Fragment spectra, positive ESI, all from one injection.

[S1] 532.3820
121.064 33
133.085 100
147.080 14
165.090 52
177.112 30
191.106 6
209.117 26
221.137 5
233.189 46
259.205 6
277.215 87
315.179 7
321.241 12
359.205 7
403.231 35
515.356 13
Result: Likely CC(C)(C)CC(C)(C)c1ccc(OCCOCCOCCOCCOCCOCCOCCO)cc1 (C28H50O8, [M+NH4]+). (p = 0.74). RT = 552 s.
Assigned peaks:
  m/z 515.356 C28H51O8+ loss of NH3
  m/z 403.231 C20H35O8+ from *c1ccc(OCCOCCOCCOCCOCCOCCOCCO)cc1
  m/z 359.205 C18H31O7+ loss of C10H23NO
  m/z 315.179 C16H27O6+
  m/z 277.215 C18H29O2+ from *CCOCCOc1ccc(C(C)(C)CC(C)(C)C)cc1
  m/z 259.205 C18H27O+
  m/z 233.189 C16H25O+ from *CCOc1ccc(C(C)(C)CC(C)(C)C)cc1
  m/z 209.117 C12H17O3+
  m/z 191.106 C12H15O2+
  m/z 165.090 C10H13O2+
  m/z 147.080 C10H11O+
  m/z 121.064 C8H9O+
Ranked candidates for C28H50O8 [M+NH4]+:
  74% CC(C)(C)CC(C)(C)c1ccc(OCCOCCOCCOCCOCCOCCOCCO)cc1
  26% none of these

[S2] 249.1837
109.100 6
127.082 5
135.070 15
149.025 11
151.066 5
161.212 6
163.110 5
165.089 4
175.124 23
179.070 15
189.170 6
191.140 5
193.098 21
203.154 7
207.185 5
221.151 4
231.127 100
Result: Ion formula C16H25O2+; adduct and structure open. This scan alone may not settle the call. Much of the strong signal is not assigned to this ion. RT = 553 s

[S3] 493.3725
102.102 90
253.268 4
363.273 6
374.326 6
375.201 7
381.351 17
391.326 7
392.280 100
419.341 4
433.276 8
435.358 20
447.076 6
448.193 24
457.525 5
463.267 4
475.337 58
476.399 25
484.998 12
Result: By mass alone: 102.102 C4H12N3+. Formula candidates: C27H49N4O4+ (score 0.13, explains 51%). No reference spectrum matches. RT = 559 s

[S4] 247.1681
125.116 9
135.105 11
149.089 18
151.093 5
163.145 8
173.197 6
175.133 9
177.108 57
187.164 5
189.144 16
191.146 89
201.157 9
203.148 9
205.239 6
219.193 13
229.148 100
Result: Ion formula C16H23O2+; adduct and structure open. This scan alone may not settle the call. Much of the strong signal is not assigned to this ion. RT = 562 s

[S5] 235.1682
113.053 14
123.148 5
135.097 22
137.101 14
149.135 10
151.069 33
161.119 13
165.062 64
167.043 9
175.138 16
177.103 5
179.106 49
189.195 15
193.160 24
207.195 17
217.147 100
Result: Tentative composition C15H23O2+. Much of the strong signal is not assigned to this ion. RT = 562 s

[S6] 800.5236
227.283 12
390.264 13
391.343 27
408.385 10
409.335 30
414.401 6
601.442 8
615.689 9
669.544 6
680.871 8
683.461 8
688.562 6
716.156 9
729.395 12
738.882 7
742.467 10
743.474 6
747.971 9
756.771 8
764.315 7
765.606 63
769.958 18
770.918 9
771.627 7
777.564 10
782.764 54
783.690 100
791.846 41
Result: Tentative composition C42H70N7O8+. Another ion of the same compound would help confirm this. Much of the strong signal is not assigned to this ion. RT = 565 s

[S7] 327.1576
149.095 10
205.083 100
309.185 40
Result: Ion formula C20H23O4+; adduct and structure open. This scan alone may not settle the call. Much of the strong signal is not assigned to this ion. RT = 567 s

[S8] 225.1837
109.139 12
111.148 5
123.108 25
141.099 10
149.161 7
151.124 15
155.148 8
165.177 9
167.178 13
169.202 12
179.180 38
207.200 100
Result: Ion formula C14H25O2+; adduct and structure open. This scan alone may not settle the call. Much of the strong signal is not assigned to this ion. RT = 568 s

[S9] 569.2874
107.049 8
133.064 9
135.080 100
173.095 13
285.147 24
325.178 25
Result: [M+H]+ of C36H40O6; a weak lead is CC(C)(c1ccc(O)cc1)c1ccc(OCC(O)COc2ccc(C(C)(C)c3ccc(OCC4CO4)cc3)cc2)cc1 or something close to it. (p = 0.51). RT = 573 s.
Assigned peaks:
  m/z 325.178 C21H25O3+
  m/z 285.147 C18H21O3+
  m/z 173.095 C12H13O+
  m/z 135.080 C9H11O+
  m/z 133.064 C9H9O+
  m/z 107.049 C7H7O+
Ranked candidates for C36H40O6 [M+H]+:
  30% CC1(C)c2ccc(cc2)OCC(O)COc2ccc(cc2)C(C)(C)c2ccc(cc2)OCC(O)COc2ccc1cc2
  25% CC(C)(c1ccc(O)cc1)c1ccc(OCC(O)COc2ccc(C(C)(C)c3ccc(OCC4CO4)cc3)cc2)cc1
  45% none of these

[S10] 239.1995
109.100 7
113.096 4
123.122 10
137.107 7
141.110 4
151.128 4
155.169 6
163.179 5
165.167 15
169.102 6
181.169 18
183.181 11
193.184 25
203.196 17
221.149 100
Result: Ion formula C15H27O2+; adduct and structure open. This scan alone may not settle the call. Much of the strong signal is not assigned to this ion. RT = 575 s

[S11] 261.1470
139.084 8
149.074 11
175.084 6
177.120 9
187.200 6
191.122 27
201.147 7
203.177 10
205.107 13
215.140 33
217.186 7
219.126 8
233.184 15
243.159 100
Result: Ion formula C16H21O3+; adduct and structure open. This scan alone may not settle the call. Much of the strong signal is not assigned to this ion. RT = 577 s

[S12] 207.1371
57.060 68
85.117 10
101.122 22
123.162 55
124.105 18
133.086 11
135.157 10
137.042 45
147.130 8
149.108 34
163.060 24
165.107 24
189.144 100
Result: Tentative composition C13H19O2+. This scan alone may not settle the call. Much of the strong signal is not assigned to this ion. RT = 578 s

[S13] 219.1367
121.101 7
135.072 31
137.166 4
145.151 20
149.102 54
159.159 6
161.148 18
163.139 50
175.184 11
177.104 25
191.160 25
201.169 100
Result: Ion formula C14H19O2+; adduct and structure open. This scan alone may not settle the call. Much of the strong signal is not assigned to this ion. RT = 585 s

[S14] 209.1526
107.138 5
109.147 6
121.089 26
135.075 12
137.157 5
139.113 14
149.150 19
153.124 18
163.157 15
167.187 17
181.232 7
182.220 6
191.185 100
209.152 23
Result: Tentative composition C13H21O2+. The call may need more than this one scan. Much of the strong signal is not assigned to this ion. RT = 585 s

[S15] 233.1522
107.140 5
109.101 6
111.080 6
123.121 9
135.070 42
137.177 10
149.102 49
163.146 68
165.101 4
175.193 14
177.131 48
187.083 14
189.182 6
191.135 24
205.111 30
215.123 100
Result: Ion formula C15H21O2+; adduct and structure open. This scan alone may not settle the call. Much of the strong signal is not assigned to this ion. RT = 586 s

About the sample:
Organism: Homo sapiens
MS platform: LTQ Orbitrap Velos
Preparation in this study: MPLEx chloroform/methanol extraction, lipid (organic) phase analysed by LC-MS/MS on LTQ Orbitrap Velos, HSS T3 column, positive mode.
Time: 48 h
Treatment: mock infection
Method: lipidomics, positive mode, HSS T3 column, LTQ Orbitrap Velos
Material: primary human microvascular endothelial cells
Extract: MPLEx chloroform phase (lipids)
Project: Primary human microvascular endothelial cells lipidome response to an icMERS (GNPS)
Tags: omics, lipidomics, MERS-CoV
